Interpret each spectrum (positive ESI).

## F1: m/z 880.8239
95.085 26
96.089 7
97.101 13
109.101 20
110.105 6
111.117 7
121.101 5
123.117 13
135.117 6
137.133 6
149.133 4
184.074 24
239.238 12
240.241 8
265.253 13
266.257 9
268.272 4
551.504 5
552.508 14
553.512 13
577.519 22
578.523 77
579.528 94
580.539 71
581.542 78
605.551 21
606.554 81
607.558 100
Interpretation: Tentative composition C55H108NO6+. The selected precursor is its M+2 isotope peak. Retention time: 71.8 min.

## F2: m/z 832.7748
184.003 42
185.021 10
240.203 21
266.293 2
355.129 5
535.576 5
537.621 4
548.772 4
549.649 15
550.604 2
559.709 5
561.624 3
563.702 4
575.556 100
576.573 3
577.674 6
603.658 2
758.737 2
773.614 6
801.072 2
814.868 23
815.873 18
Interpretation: Tentative composition C53H102NO5+. Retention time: 71.6 min.

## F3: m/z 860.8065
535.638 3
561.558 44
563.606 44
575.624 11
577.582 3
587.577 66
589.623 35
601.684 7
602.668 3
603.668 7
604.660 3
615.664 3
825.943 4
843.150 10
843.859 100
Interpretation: Tentative composition C55H106NO5+. This scan alone may not settle the call. Retention time: 71.8 min.

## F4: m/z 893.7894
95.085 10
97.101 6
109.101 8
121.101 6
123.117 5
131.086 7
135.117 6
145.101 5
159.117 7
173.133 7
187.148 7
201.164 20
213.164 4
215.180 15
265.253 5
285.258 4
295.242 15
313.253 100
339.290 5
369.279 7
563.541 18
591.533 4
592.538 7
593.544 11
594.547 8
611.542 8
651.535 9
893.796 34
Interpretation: Low-mass fragments fit 173.133 C13H17+, 159.117 C12H15+, 135.117 C10H15+, 131.086 C10H11+, 121.101 C9H13+, 109.101 C8H13+, 97.101 C7H13+, 95.085 C7H11+. Retention time: 71.7 min.

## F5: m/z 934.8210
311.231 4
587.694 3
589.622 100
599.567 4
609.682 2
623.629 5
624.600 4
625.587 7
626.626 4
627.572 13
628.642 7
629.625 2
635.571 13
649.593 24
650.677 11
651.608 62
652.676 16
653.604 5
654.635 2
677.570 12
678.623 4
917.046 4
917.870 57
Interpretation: Tentative composition C61H108NO5+. This scan alone may not settle the call. Retention time: 71.5 min.

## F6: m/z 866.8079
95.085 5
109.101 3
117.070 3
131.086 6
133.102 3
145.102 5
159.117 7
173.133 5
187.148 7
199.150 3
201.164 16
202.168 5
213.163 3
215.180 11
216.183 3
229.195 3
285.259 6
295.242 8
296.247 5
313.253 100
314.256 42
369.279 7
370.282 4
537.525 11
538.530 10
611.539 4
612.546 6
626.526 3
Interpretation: Tentative composition C54H106NO6+. The selected precursor is its M+2 isotope peak. Retention time: 71.6 min.

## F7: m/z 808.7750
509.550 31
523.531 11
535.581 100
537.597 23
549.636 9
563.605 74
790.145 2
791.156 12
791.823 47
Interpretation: Tentative composition C51H102NO5+. Retention time: 71.7 min.

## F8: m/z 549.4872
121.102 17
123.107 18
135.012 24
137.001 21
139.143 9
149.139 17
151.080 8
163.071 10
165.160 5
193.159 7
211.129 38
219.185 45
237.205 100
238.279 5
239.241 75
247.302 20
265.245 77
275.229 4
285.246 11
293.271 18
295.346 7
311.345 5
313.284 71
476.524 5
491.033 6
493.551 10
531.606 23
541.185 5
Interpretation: Ion formula C35H65O4+; adduct and structure open. This scan alone may not settle the call. Retention time: 71.7 min.

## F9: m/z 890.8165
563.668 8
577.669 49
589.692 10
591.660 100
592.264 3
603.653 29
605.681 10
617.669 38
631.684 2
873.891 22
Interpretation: Ion formula C56H108NO6+; adduct and structure open. This scan alone may not settle the call. Retention time: 71.5 min.

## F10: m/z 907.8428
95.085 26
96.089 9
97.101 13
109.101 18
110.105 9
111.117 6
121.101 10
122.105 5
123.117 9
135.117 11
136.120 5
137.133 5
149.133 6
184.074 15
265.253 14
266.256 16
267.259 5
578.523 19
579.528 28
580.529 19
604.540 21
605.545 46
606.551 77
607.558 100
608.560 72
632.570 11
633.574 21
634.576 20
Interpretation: Ion formula C56H111N2O6+; adduct and structure open. This ion alone may not settle the call. Retention time: 71.8 min.
Peaks:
- 634.576 = C40H76NO4+
- 608.560 = C38H74NO4+
- 605.545 = C34H73N2O6+
- 580.529 = C36H70NO4+
- 265.253 = C18H33O+
- 184.074 = C9H12O4+•
- 149.133 = C11H17+
- 137.133 = C10H17+
- 135.117 = C10H15+
- 123.117 = C9H15+
- 121.101 = C9H13+
- 111.117 = C8H15+
- 109.101 = C8H13+
- 97.101 = C7H13+
- 95.085 = C7H11+

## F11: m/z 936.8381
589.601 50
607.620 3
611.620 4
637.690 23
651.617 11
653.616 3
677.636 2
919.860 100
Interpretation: Tentative composition C61H110NO5+. This scan alone may not settle the call. Retention time: 71.7 min.

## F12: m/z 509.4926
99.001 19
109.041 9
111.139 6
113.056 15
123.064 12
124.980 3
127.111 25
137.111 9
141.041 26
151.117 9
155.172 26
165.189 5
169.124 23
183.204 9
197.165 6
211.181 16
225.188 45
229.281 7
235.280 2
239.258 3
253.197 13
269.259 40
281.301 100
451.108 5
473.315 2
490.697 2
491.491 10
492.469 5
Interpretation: Tentative composition C33H65O3+. This scan alone may not settle the call. Some main peaks are unassigned, so the spectrum may be mixed. Retention time: 71.7 min.

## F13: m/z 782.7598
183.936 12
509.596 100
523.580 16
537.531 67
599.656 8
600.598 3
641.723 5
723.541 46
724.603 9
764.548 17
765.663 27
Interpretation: Tentative composition C49H100NO5+. Retention time: 71.7 min.

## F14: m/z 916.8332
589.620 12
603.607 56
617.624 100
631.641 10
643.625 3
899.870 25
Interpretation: Tentative composition C58H110NO6+. Retention time: 71.6 min.
Peaks:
- 631.641 = C43H83O2+
- 617.624 = C42H81O2+
- 603.607 = C41H79O2+

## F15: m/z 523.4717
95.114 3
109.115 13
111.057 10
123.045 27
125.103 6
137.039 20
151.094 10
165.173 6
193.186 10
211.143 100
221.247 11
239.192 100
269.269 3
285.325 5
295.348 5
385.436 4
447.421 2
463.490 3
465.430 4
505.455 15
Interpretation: Ion formula C33H63O4+; adduct and structure open. This scan alone may not settle the call. Retention time: 71.7 min.

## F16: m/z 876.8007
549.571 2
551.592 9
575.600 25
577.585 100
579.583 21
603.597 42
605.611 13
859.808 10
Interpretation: Ion formula C55H106NO6+; adduct and structure open. This scan alone may not settle the call. Retention time: 71.5 min.

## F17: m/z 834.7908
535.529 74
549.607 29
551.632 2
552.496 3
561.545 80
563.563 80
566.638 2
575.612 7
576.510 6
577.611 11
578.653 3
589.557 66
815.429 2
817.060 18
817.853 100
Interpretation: Tentative composition C53H104NO5+. This scan alone may not settle the call. Retention time: 71.7 min.

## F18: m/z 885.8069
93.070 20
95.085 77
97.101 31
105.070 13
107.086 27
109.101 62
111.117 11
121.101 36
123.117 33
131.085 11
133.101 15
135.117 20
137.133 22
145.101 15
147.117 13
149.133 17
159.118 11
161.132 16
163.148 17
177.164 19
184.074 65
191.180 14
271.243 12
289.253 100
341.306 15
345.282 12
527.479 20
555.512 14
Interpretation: Low-mass fragments fit 163.148 C12H19+, 161.132 C12H17+, 149.133 C11H17+, 147.117 C11H15+, 145.101 C11H13+, 137.133 C10H17+, 135.117 C10H15+, 133.101 C10H13+, 131.085 C10H11+, 123.117 C9H15+, 121.101 C9H13+, 111.117 C8H15+, 109.101 C8H13+, 107.086 C8H11+, 105.070 C8H9+, 97.101 C7H13+, 95.085 C7H11+, 93.070 C7H9+. Retention time: 71.5 min.

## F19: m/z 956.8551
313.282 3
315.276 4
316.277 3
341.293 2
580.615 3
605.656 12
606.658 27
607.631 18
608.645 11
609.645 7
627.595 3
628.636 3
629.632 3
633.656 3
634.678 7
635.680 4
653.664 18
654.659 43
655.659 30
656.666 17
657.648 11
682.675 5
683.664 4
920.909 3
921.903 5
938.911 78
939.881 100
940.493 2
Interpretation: Tentative composition C61H112NO6+. The selected precursor is its M+2 isotope peak. Retention time: 71.8 min.

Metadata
Species: Homo sapiens
Instrument: LTQ Orbitrap Velos
Treatment: MERS-CoV delta16 mutant infection
Method: lipidomics, positive mode
Time: 0 hours
Material: Calu-3 2B4 cells
Data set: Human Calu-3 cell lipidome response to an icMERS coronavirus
